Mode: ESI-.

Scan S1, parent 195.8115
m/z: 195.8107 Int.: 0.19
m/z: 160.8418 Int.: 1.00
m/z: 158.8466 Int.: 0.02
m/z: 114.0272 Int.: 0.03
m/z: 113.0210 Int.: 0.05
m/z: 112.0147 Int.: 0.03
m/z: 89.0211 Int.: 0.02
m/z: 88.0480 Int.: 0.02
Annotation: Likely inorganic or metal-containing ion. A better scan would help confirm this. Retention 229 s. CE 35.

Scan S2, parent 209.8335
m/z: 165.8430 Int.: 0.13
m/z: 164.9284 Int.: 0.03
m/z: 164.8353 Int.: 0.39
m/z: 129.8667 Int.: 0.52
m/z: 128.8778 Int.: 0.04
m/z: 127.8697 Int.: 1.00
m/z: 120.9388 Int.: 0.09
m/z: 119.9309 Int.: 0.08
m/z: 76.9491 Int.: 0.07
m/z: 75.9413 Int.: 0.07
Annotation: Likely inorganic or metal-containing ion. Retention 229 s. CE 35.

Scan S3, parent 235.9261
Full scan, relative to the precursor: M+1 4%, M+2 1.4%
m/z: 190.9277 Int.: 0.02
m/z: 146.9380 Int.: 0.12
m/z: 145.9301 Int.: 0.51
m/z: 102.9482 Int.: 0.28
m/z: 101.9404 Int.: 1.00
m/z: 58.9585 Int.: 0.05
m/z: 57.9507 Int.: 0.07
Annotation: Likely inorganic or metal-containing ion. Retention 230 s. CE 35.

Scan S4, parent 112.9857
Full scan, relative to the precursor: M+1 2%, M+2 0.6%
m/z: 112.9851 Int.: 0.03 (precursor)
m/z: 68.9954 Int.: 1.00 (CF3-)
Annotation: Ion C2F3O2-, likely [M-H]- of C2HF3O2; structure open. Retention 230 s. CE 35.
Possible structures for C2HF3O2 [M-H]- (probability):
- Trifluoroacetic acid, O=C(O)C(F)(F)F 0.52
- something else 0.48

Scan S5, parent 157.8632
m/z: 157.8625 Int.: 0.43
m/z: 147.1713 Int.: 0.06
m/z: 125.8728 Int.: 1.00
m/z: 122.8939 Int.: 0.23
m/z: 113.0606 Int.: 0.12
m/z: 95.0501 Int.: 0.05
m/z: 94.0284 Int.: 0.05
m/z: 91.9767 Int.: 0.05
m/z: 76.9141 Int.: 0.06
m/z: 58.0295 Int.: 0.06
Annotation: Not annotated. Retention 230 s. CE 35.

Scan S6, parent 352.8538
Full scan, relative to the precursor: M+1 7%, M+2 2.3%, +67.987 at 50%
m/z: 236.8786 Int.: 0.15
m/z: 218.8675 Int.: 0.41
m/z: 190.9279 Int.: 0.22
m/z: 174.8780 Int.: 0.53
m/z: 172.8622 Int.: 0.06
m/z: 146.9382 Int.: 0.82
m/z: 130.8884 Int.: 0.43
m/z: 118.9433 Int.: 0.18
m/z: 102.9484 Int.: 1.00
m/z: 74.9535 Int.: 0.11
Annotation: Likely inorganic or metal-containing ion. Retention 231 s. CE 35.

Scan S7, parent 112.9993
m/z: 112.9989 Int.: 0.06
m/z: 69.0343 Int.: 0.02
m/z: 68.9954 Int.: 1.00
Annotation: Composition C3HN2O3-; not identified further. Much of the strong signal is not assigned to this ion. The spectrum may be mixed. Retention 233 s. CE 35.

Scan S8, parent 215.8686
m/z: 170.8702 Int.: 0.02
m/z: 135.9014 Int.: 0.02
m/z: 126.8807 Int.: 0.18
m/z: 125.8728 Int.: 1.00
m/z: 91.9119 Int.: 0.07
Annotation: Likely inorganic or metal-containing ion. Retention 238 s. CE 35.

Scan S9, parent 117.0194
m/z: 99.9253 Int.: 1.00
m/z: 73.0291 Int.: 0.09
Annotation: Ion C4H5O4-, likely [M-H]- of C4H6O4; structure open. Much of the strong signal is not assigned to this ion. The spectrum may be mixed. Retention 239 s. CE 35.

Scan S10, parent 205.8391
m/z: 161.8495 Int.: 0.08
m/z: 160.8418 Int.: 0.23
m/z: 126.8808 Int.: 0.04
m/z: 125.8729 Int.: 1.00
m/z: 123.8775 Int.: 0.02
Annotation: Likely inorganic or metal-containing ion. Retention 239 s. CE 35.

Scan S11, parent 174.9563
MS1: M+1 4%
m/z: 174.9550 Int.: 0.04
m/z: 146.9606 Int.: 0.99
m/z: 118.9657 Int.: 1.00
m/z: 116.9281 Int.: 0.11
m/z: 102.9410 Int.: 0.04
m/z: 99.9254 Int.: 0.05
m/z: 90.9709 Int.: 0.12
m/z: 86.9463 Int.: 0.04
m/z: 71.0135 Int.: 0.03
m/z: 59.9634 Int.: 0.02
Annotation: Likely calcium adduct ion: CaC3H3O6-. Retention 242 s. CE 35.

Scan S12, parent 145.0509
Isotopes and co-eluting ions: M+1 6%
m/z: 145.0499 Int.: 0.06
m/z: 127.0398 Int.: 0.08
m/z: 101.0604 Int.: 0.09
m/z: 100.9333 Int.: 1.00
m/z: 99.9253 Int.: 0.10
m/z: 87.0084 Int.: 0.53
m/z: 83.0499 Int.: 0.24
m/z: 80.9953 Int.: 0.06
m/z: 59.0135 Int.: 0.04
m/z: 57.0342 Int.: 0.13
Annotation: Composition C6H9O4-; not identified further. Much of the strong signal is not assigned to this ion. Retention 242 s. CE 35.

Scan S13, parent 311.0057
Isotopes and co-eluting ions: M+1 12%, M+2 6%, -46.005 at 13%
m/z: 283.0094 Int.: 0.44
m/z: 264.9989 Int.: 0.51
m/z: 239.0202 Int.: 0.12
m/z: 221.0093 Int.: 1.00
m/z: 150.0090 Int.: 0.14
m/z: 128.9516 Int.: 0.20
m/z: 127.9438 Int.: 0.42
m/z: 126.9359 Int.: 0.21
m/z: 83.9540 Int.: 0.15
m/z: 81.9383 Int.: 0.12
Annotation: Mass differences fit CO to 283.0094, CH2O2 to 264.9989. Retention 248 s. CE 35.

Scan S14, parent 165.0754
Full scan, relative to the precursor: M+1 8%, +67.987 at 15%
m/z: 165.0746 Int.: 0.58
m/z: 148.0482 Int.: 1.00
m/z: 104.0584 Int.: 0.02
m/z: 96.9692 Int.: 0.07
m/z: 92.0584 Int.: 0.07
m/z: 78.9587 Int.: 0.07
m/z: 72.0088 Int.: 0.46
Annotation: Mass differences fit NH3 to 148.0482. Retention 249 s. CE 35.

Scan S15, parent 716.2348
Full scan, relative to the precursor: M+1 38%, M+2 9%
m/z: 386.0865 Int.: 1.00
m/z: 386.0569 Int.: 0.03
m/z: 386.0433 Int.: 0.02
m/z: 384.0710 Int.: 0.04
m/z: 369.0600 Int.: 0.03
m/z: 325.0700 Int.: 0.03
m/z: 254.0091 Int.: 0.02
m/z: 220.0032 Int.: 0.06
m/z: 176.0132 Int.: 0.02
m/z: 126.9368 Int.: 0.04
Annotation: Ranked ion formulas (unconfirmed): C38H38NO13- (score 0.18, explains 82%). Retention 249 s. CE 35.

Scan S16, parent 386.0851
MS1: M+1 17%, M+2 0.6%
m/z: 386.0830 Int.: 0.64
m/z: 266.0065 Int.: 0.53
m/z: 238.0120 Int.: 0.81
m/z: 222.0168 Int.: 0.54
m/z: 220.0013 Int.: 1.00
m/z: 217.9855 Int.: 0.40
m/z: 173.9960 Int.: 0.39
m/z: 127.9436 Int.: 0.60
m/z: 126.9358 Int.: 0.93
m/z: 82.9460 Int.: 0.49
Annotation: Likely iron adduct ion: FeC8H25N3O9Na-. Retention 250 s. CE 35.

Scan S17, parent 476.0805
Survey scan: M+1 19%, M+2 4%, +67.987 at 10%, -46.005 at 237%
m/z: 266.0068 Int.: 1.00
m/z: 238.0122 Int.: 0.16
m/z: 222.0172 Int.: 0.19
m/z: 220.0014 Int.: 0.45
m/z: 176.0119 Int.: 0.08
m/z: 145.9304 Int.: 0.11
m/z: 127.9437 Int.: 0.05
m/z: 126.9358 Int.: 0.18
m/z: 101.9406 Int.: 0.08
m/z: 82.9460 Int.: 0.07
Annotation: Likely iron adduct ion: FeC16H26N3O8S-. Retention 250 s. CE 35.

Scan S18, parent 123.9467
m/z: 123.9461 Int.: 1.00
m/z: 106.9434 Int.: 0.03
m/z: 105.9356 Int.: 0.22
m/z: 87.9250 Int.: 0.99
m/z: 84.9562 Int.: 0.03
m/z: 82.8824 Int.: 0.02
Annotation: Likely inorganic or metal-containing ion. Retention 250 s. CE 35.

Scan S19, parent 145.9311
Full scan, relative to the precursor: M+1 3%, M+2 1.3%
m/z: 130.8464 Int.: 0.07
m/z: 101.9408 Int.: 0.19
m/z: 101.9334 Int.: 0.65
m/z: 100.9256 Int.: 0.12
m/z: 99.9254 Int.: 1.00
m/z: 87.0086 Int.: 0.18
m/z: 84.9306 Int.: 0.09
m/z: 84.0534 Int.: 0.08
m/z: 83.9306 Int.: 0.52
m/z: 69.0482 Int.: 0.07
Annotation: Likely inorganic or metal-containing ion. Retention 252 s. CE 35.

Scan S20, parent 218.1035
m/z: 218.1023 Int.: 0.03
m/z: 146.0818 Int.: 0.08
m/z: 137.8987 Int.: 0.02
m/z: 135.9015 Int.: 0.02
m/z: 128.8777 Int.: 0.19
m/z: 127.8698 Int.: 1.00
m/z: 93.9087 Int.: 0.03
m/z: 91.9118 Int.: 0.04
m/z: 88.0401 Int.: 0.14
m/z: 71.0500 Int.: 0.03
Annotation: Composition C9H16NO5-; not identified further. Much of the strong signal is not assigned to this ion. The spectrum may be mixed. Retention 257 s. CE 35.

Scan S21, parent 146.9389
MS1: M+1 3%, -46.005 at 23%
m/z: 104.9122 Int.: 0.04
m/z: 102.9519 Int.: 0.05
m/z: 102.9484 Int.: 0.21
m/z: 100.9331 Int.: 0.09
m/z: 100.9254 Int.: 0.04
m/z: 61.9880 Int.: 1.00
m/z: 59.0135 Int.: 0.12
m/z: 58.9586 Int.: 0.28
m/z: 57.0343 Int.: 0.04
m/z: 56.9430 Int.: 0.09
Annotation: Likely inorganic or metal-containing ion. Retention 263 s. CE 35.

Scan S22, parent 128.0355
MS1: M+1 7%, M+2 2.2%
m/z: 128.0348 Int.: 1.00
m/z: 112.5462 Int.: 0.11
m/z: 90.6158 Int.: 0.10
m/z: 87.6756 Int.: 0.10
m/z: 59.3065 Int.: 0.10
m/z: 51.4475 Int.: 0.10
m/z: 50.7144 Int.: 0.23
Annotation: Best ion formula, uncertain: C5H6NO3-. A better scan would help confirm this. Retention 267 s. CE 35.

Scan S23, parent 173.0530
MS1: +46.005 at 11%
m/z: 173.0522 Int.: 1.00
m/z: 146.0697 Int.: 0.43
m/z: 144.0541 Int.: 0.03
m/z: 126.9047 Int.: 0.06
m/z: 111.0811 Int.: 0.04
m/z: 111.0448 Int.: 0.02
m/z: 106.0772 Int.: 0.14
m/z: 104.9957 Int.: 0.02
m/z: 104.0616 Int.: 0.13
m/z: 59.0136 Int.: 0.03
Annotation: Not annotated. Retention 268 s. CE 35.

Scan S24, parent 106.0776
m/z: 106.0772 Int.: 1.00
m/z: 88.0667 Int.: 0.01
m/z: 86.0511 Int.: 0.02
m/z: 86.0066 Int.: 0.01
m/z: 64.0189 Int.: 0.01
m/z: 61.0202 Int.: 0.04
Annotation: Mass differences fit H2O to 88.0667, C2H7N to 61.0202. Retention 268 s. CE 35.

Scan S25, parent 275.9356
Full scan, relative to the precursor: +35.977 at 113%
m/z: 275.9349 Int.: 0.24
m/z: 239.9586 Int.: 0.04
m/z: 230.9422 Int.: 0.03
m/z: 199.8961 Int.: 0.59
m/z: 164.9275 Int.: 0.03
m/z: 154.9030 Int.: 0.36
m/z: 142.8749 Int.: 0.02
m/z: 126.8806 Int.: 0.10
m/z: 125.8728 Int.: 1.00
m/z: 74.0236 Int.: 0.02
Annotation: Likely inorganic or metal-containing ion. Retention 269 s. CE 35.

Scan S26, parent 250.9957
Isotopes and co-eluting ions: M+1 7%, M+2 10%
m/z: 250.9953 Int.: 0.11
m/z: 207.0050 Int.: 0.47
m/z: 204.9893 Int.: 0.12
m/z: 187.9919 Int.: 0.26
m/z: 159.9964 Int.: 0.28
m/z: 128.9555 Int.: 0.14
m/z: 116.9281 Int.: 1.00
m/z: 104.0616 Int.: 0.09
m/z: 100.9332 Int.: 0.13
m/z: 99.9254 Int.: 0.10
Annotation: Mass differences fit CO2 to 207.0050, CH2O2 to 204.9893. Retention 269 s. CE 35.

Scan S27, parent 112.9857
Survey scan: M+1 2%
m/z: 112.9851 Int.: 0.03 (precursor)
m/z: 68.9954 Int.: 1.00 (CF3-)
Annotation: Likely Trifluoroacetic acid, O=C(O)C(F)(F)F (C2HF3O2, [M-H]-). Likely class: Carboxylic acids and derivatives. A better scan would help confirm this. Retention 270 s. CE 35.
Possible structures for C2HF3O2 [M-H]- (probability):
- Trifluoroacetic acid, O=C(O)C(F)(F)F 0.77
- something else 0.23

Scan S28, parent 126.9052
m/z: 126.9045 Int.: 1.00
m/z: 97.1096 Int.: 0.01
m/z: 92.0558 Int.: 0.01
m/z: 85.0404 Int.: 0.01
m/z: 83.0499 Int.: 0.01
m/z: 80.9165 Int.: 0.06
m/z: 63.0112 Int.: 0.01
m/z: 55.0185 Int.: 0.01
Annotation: Unassigned. Retention 272 s. CE 35.

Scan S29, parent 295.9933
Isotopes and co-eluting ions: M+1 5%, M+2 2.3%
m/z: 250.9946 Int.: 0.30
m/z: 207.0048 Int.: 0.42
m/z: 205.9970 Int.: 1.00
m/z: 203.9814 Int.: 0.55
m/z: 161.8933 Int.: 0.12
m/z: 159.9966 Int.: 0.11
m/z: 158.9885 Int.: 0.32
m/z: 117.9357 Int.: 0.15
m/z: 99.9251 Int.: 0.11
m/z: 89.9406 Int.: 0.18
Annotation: Ranked ion formulas (unconfirmed): C6H7N3O9P- (score 0.42, explains 47%). Retention 273 s. CE 35.

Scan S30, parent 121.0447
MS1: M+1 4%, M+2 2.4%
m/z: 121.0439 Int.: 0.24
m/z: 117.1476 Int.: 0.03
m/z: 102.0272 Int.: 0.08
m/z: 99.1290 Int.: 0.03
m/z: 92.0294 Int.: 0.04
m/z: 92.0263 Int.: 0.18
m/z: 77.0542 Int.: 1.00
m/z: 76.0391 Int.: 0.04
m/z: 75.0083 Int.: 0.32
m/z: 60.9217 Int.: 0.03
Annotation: Mass differences fit CO2 to 77.0542. Retention 274 s. CE 35.

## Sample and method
Organism or sample type: Homo sapiens
MS platform: Thermo Orbitrap Fusion Lumos Tribrid
Sample: clinical group: leukemia; material: pre-infusion CD19 CAR-T cells; method: reversed-phase negative mode; sample source: CAR-T cells; outcome: Short term responders
Title: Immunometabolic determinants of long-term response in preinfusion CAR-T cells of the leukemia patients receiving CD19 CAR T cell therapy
